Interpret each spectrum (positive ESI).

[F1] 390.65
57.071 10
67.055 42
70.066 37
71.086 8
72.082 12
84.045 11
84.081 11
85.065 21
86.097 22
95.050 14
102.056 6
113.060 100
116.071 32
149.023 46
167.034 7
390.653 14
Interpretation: Small ions: 167.034 C8H7O4+, 149.023 C8H5O3+, 116.071 C5H10NO2+, 113.060 C6H9O2+, 95.050 C6H7O+, 86.097 C5H12N+, 85.065 C5H9O+, 84.081 C5H10N+, 84.045 C4H6NO+, 70.066 C4H8N+. Often a marker: 149.023 (phthalate), 86.097 (leucine or isoleucine immonium), 70.066 (proline immonium); isomers are possible. Formula: undetermined. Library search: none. tR 1.9 min.

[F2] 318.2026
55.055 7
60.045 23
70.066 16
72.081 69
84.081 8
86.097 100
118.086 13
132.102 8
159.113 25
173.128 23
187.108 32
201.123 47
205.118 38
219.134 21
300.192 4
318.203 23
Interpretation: Small ions: 132.102 C6H14NO2+, 118.086 C5H12NO2+, 86.097 C5H12N+, 84.081 C5H10N+. Often a marker: 86.097 (leucine or isoleucine immonium); isomers are possible. Formula: undetermined. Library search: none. tR 1.9 min.

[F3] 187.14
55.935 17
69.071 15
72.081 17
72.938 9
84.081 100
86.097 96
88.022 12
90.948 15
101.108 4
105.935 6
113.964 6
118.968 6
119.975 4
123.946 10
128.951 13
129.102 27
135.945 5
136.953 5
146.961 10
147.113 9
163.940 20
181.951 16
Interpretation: Formula: undetermined. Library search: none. tR 1.9 min.

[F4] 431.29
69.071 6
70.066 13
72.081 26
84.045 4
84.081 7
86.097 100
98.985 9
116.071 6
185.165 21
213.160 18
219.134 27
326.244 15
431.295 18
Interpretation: Small ions: 116.071 C5H10NO2+, 86.097 C5H12N+, 84.081 C5H10N+, 69.071 C5H9+. Often a marker: 86.097 (leucine or isoleucine immonium); isomers are possible. Formula: undetermined. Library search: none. tR 1.9 min.

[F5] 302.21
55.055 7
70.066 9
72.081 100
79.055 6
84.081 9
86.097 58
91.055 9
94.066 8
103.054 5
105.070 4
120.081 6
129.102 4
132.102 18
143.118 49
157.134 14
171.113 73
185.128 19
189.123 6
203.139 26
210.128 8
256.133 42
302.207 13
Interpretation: Small ions: 132.102 C6H14NO2+, 120.081 C8H10N+, 94.066 C6H8N+, 91.055 C7H7+, 86.097 C5H12N+, 84.081 C5H10N+, 79.055 C6H7+, 72.081 C4H10N+. Often a marker: 86.097 (leucine or isoleucine immonium); isomers are possible. Formula: undetermined. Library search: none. tR 1.9 min.

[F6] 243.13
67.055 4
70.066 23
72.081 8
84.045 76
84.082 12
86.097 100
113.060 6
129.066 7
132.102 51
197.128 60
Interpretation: Small ions: 132.102 C6H14NO2+, 86.097 C5H12N+, 84.045 C4H6NO+, 72.081 C4H10N+. Often a marker: 86.097 (leucine or isoleucine immonium), 84.045 (glutamate or glutamine fragment); isomers are possible. Formula: undetermined. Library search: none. tR 1.9 min.

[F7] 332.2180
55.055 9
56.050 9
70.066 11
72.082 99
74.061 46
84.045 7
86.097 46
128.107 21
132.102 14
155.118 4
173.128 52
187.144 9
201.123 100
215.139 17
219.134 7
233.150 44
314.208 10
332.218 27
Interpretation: Small ions: 173.128 C8H17N2O2+, 132.102 C6H14NO2+, 128.107 C7H14NO+, 86.097 C5H12N+, 84.045 C4H6NO+. Often a marker: 86.097 (leucine or isoleucine immonium); isomers are possible. Formula: undetermined. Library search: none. tR 1.9 min.

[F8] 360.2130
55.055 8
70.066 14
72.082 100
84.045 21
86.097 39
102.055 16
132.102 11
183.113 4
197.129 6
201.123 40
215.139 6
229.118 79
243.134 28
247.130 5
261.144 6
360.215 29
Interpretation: Small ions: 132.102 C6H14NO2+, 102.055 C4H8NO2+, 86.097 C5H12N+, 84.045 C4H6NO+. Often a marker: 86.097 (leucine or isoleucine immonium), 84.045 (glutamate or glutamine fragment); isomers are possible. Formula: undetermined. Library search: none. tR 1.9 min.

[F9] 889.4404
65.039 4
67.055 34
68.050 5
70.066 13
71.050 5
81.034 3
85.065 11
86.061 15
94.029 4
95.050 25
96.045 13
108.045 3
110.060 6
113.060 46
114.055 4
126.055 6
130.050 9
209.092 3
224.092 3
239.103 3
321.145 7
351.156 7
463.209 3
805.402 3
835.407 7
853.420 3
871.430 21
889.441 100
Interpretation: Small ions: 130.050 C5H8NO3+, 126.055 C6H8NO2+, 114.055 C5H8NO2+, 113.060 C6H9O2+, 110.060 C6H8NO+, 108.045 C6H6NO+, 96.045 C5H6NO+, 95.050 C6H7O+, 94.029 C5H4NO+, 86.061 C4H8NO+, 85.065 C5H9O+. Formula: undetermined. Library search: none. tR 2.0 min.

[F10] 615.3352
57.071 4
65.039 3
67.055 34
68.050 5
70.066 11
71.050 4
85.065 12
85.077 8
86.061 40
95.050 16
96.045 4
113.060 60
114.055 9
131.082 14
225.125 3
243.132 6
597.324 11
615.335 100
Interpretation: Small ions: 131.082 C5H11N2O2+, 114.055 C5H8NO2+, 113.060 C6H9O2+, 96.045 C5H6NO+, 95.050 C6H7O+, 86.061 C4H8NO+, 85.077 C4H9N2+, 85.065 C5H9O+. Formula: undetermined. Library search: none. tR 2.0 min.

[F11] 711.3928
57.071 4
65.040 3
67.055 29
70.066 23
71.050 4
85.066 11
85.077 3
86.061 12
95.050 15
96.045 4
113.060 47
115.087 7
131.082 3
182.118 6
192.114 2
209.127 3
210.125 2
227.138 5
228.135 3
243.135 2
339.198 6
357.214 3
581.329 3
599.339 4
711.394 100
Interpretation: Small ions: 131.082 C5H11N2O2+, 115.087 C5H11N2O+, 113.060 C6H9O2+, 96.045 C5H6NO+, 95.050 C6H7O+, 85.066 C5H9O+. Formula: undetermined. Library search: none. tR 2.0 min.

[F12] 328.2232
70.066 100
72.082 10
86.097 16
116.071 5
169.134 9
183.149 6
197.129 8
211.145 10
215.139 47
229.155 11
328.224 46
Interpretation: Small ions: 169.134 C9H17N2O+, 116.071 C5H10NO2+. Formula: undetermined. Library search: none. tR 2.0 min.

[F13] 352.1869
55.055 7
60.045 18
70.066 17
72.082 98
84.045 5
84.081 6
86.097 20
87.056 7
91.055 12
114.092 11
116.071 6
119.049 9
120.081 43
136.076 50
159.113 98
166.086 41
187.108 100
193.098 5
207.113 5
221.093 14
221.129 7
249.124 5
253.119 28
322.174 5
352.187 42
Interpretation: Small ions: 159.113 C7H15N2O2+, 136.076 C8H10NO+, 120.081 C8H10N+, 116.071 C5H10NO2+, 114.092 C6H12NO+, 91.055 C7H7+, 87.056 C3H7N2O+, 86.097 C5H12N+, 84.081 C5H10N+. Often a marker: 136.076 (tyrosine immonium), 120.081 (phenylalanine immonium), 86.097 (leucine or isoleucine immonium); isomers are possible. Formula: undetermined. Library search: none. tR 2.0 min.

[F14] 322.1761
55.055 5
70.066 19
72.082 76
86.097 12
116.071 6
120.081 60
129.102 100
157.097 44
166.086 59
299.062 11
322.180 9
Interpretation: Small ions: 157.097 C7H13N2O2+, 129.102 C6H13N2O+, 120.081 C8H10N+, 116.071 C5H10NO2+, 86.097 C5H12N+. Often a marker: 120.081 (phenylalanine immonium); isomers are possible. Formula: undetermined. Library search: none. tR 2.0 min.

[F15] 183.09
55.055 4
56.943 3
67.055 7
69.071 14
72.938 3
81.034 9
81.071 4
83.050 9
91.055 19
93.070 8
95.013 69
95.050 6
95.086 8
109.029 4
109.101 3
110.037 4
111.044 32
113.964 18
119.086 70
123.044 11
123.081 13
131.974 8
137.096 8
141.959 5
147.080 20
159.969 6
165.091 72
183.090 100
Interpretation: Small ions: 137.096 C9H13O+, 123.081 C8H11O+, 123.044 C7H7O2+, 119.086 C9H11+, 111.044 C6H7O2+, 109.029 C6H5O2+, 93.070 C7H9+, 91.055 C7H7+, 81.071 C6H9+. Often a marker: 91.055 (benzyl or tropylium); isomers are possible. Formula: undetermined. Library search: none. tR 2.0 min.

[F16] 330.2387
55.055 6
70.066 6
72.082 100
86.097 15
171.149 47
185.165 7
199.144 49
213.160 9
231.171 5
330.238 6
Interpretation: Small ions: 171.149 C9H19N2O+, 86.097 C5H12N+. Formula: undetermined. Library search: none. tR 2.0 min.

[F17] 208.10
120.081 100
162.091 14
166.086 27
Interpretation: Formula: undetermined. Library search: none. tR 2.0 min.

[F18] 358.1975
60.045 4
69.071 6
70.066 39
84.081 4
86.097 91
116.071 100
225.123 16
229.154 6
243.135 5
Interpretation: Small ions: 116.071 C5H10NO2+, 86.097 C5H12N+. Often a marker: 86.097 (leucine or isoleucine immonium); isomers are possible. Formula: undetermined. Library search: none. tR 2.1 min.

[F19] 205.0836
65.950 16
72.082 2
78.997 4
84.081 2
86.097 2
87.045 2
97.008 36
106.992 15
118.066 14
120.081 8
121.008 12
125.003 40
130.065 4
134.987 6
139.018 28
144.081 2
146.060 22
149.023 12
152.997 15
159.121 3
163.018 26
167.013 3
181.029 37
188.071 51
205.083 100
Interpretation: Small ions: 146.060 C9H8NO+, 130.065 C9H8N+. Formula: undetermined. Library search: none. tR 2.1 min.

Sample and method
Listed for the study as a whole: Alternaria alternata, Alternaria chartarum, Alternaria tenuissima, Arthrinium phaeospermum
Mass spectrometer: Q Exactive Plus
Preparation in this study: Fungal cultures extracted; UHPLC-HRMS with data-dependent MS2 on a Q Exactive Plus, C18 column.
Method: UHPLC-HRMS ddMS2 C18 Q Exactive Plus
Title: environmental fungi dataset 01
